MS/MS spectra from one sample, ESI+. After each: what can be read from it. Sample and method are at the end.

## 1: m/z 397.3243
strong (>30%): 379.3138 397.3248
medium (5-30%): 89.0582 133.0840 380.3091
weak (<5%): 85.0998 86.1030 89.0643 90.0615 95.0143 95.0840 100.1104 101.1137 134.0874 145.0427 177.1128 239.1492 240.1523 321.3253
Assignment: Mass differences fit H2O to 379.3138. Formula candidates: C23H45N2OS+ (35% of fragment height). tR 606 s.

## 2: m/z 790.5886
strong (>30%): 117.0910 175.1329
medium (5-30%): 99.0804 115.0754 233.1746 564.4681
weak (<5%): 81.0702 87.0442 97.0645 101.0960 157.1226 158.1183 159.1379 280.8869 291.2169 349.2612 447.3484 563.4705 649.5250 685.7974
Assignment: [M+NH4]+ of C39H80O14, probably CC(O)COC(C)COC(C)COC(C)COC(C)COC(C)COC(C)COC(C)COC(C)COC(C)COC(C)COC(C)COC(C)CO. Estimated probability 0.75. tR 594 s.
Peak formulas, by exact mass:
- 99.0804 = C6H11O+
- 101.0960 = C6H13O+
- 115.0754 = C6H11O2+
- 117.0910 = C6H13O2+
- 175.1329 = C9H19O3+
- 233.1746 = C12H25O4+
Possible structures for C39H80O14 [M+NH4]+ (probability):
- 0.75 CC(O)COC(C)COC(C)COC(C)COC(C)COC(C)COC(C)COC(C)COC(C)COC(C)COC(C)COC(C)COC(C)CO
- 0.25 none of these

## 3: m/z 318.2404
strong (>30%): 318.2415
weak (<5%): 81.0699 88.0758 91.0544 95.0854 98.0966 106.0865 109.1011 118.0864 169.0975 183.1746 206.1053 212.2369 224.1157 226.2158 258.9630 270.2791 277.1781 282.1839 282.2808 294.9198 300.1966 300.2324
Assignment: Composition C18H33NNaO2+; not identified further. Another ion of the same compound would help confirm this. tR 606 s.

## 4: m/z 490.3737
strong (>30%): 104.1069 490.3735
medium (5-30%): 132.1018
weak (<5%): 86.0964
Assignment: Likely LDGCC 16:0, CCCCCCCCCCCCCCCC(=O)OCC(O)COC(OCC[N+](C)(C)C)C(=O)[O-] or a close isomer (C26H51NO7, [M+H]+). Estimated probability 0.84. tR 603 s.
Peak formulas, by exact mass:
- 104.1069 = C5H14NO+
- 132.1018 = C6H14NO2+
- 490.3735 = C26H52NO7+ precursor
Possible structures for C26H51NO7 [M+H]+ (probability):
- 0.84 LDGCC 16:0, CCCCCCCCCCCCCCCC(=O)OCC(O)COC(OCC[N+](C)(C)C)C(=O)[O-]
- 0.16 none of these

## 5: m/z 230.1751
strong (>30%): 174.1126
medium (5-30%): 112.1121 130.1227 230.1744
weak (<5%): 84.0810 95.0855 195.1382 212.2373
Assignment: [M+H]+ of C12H23NO3, probably Icaridin, CCC(C)OC(=O)N1CCCCC1CCO. Likely class: Piperidines. Estimated probability 0.81. tR 595 s.
Peak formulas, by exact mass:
- 112.1121 = C7H14N+
- 130.1227 = C7H16NO+
- 174.1126 = C8H16NO3+ (C4H8 lost)
- 230.1744 = C12H24NO3+ precursor
Possible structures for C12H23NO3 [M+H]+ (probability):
- 0.81 Icaridin, CCC(C)OC(=O)N1CCCCC1CCO
- 0.19 none of these

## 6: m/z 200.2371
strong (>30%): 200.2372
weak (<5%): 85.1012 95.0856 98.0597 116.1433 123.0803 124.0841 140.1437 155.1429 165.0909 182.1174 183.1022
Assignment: Tentative composition C13H30N+. tR 602 s.

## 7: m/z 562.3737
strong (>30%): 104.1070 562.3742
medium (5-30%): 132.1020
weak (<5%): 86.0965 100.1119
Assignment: Tentatively LDGCC 22:6, CCC=CCC=CCC=CCC=CCC=CCC=CCCC(=O)OCC(O)COC(OCC[N+](C)(C)C)C(=O)[O-] or a related isomer (C32H51NO7, [M+H]+). Estimated probability 0.67. tR 593 s.
Peak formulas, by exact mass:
- 104.1070 = C5H14NO+
- 132.1020 = C6H14NO2+
- 562.3742 = C32H52NO7+ precursor
Possible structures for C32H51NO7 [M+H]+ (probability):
- 0.67 LDGCC 22:6, CCC=CCC=CCC=CCC=CCC=CCC=CCCC(=O)OCC(O)COC(OCC[N+](C)(C)C)C(=O)[O-]
- 0.03 CCC=CCC=CCC=CCC=CCC=CCC=CCCC(=O)OC(CO)COC(OCC[N+](C)(C)C)C(=O)[O-] (in silico)
- 0.30 none of these

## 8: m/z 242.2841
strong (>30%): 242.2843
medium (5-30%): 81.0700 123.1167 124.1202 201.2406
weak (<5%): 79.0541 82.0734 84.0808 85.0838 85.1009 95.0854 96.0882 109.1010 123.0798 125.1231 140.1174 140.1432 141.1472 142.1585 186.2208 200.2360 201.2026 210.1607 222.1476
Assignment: Composition C16H36N+; not identified further. tR 605 s.

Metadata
Source given for the study: environmental samples
Acquired on: Q Exactive
Study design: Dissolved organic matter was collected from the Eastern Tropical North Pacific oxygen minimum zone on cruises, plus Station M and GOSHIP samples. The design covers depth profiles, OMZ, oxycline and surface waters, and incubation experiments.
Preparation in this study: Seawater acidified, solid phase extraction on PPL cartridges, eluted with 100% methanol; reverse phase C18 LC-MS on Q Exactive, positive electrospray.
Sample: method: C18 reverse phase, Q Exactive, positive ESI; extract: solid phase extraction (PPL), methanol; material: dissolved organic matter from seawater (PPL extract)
Dataset: Lab ETNP 2017 and 2018
